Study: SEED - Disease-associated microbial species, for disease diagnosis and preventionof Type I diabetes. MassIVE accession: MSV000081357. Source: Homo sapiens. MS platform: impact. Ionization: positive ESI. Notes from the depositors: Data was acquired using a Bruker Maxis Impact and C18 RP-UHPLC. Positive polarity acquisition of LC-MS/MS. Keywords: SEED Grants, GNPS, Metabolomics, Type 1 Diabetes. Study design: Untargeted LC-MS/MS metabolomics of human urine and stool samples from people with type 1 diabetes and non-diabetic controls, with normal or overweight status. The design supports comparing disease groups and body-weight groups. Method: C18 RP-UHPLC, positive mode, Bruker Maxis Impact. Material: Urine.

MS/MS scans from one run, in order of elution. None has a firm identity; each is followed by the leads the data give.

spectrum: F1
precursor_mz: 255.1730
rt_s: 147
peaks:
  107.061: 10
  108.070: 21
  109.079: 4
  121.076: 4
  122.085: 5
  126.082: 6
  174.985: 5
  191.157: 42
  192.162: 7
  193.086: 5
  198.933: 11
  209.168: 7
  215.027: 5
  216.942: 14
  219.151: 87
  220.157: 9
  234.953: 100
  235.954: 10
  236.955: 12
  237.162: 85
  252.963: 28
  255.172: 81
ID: Ion formula C13H23N2O3+; adduct and structure open. This scan alone may not settle the call.

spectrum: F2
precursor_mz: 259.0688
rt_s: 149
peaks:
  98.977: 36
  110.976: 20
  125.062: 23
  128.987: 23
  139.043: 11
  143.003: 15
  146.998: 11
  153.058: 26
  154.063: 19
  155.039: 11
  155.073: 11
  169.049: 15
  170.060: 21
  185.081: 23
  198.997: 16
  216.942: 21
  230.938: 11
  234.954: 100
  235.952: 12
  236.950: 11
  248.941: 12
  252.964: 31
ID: Likely calcium adduct ion: CaC8H17N3O2S+. Estimated probability 0.54.

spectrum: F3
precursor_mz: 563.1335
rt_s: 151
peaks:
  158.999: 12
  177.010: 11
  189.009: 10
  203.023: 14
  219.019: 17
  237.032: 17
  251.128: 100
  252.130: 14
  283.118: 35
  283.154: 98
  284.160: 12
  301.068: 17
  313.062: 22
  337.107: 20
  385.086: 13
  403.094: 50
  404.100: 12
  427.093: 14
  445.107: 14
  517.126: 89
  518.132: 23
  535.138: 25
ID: Neutral losses: CO to 535.138, CH2O2 to 517.126. Ranked ion formulas (unconfirmed): C26H28O12P+ (100% of fragment height).

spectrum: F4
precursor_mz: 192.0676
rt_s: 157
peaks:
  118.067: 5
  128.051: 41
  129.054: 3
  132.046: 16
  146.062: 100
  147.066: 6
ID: Tentatively N-acetyl-dl-methionine, CSCCC(NC(C)=O)C(=O)O (C7H13NO3S, [M+H]+). Estimated probability 0.52.
Peaks:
- 118.067 = C5H12NS+ (C2H2O3 lost)
- 146.062 = C6H12NOS+ (CH2O2 lost)
Candidates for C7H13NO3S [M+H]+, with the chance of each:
- N-acetyl-dl-methionine, CSCCC(NC(C)=O)C(=O)O: 0.52
- CC(=O)CNC(CCS)C(=O)O: 0.05
- none of these: 0.43

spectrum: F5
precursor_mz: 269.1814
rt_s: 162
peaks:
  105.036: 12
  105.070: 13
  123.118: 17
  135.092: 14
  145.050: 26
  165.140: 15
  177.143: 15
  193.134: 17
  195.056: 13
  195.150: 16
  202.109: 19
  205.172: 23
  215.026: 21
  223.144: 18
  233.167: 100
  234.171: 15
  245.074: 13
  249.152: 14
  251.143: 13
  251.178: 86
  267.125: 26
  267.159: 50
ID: Low-mass fragments fit 165.140 C10H17N2+, 123.118 C9H15+.

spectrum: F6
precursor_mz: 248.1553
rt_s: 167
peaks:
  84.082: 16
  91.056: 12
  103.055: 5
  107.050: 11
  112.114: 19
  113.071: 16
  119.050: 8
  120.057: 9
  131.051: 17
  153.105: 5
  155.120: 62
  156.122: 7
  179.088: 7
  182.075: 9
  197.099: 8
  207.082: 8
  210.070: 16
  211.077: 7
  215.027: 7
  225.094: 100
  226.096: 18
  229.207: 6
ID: Low-mass fragments fit 112.114 C7H14N+, 84.082 C5H10N+.

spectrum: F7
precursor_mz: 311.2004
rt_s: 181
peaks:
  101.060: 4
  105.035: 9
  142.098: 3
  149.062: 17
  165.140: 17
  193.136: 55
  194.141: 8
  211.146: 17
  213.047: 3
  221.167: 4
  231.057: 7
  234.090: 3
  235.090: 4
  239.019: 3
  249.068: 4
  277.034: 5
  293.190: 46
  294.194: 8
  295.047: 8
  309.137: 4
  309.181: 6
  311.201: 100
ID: Neutral losses: H2O to 293.190, C6H10O4 to 165.140. Low-mass fragments fit 165.140 C10H17N2+.

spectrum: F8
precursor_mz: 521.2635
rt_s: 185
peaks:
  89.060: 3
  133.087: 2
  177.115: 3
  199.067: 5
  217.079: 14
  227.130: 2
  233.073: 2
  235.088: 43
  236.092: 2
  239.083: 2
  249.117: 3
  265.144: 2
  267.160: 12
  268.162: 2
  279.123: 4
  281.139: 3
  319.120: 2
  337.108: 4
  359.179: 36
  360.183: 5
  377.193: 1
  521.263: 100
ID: Ion formula probably C22H42NaO12+. Another ion of the same compound would help confirm this.

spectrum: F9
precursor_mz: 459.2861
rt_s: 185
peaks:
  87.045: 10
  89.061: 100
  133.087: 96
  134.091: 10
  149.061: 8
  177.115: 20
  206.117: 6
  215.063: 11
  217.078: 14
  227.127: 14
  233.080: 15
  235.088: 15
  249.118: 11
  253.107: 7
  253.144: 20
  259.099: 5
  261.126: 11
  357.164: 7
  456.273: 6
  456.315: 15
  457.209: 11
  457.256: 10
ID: [M+H]+ of C20H42O11, probably decaethylene glycol, OCCOCCOCCOCCOCCOCCOCCOCCOCCOCCO. This scan alone may not settle the call. Estimated probability 0.76.
Peaks:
- 87.045 = C4H7O2+
- 89.061 = C4H9O2+ (piece *CCOCCO)
- 133.087 = C6H13O3+ (piece *CCOCCOCCO)
- 149.061 = C9H9O2+
- 227.127 = C12H19O4+
- 233.080 = C13H13O4+
Candidates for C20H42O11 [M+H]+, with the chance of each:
- decaethylene glycol, OCCOCCOCCOCCOCCOCCOCCOCCOCCOCCO: 0.76
- none of these: 0.24

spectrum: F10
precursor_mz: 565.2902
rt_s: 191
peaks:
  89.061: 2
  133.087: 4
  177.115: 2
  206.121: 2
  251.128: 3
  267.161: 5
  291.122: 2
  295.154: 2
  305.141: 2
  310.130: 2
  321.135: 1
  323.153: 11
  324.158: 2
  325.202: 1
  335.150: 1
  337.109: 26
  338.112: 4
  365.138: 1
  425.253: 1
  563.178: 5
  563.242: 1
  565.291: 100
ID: C24H46NaO13+; most likely C24H46O13 as [M+Na]+. No structure assigned. Another ion of the same compound would help confirm this. Estimated probability 0.81.
Peaks:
- 89.061 = C4H9O2+
- 133.087 = C6H13O3+
- 267.161 = C15H23O4+
- 305.141 = C17H21O5+
- 325.202 = C16H30NaO5+

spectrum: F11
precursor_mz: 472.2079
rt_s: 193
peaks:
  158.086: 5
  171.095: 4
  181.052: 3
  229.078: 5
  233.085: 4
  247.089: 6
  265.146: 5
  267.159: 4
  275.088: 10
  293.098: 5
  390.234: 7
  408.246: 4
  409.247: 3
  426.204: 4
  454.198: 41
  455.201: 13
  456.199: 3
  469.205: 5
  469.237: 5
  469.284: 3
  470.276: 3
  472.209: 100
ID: Neutral losses: H2O to 454.198, CH2O2 to 426.204.

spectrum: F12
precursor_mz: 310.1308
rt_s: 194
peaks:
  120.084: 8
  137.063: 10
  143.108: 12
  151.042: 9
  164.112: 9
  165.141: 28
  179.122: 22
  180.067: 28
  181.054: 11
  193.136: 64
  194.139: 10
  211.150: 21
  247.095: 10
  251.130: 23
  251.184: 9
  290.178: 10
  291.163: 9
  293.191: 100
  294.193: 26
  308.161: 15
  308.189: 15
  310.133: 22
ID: No annotation.

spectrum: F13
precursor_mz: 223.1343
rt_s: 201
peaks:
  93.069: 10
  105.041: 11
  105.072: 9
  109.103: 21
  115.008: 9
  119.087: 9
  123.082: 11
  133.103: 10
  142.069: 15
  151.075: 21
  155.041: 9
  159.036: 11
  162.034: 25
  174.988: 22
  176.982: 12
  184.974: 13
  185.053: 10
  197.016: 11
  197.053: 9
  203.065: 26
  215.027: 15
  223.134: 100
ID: Ion formula probably C13H19O3+. This scan alone may not settle the call. Much of the strong signal is not assigned to this ion.

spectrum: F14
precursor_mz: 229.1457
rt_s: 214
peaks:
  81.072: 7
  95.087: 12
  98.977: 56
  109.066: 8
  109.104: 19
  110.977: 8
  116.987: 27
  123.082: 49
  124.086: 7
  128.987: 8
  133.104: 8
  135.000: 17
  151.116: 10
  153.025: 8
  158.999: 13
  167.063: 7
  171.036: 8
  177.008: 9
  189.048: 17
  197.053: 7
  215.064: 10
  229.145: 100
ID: Ion formula probably C12H21O4+. This scan alone may not settle the call.

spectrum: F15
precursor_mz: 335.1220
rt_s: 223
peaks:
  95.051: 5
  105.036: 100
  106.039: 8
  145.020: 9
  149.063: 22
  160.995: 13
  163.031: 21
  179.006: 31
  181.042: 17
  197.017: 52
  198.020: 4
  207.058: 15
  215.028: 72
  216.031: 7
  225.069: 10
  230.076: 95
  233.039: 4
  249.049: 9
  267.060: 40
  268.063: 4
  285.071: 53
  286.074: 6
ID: Neutral losses: C5H8 to 267.060. Low-mass fragments fit 95.051 C6H7O+.
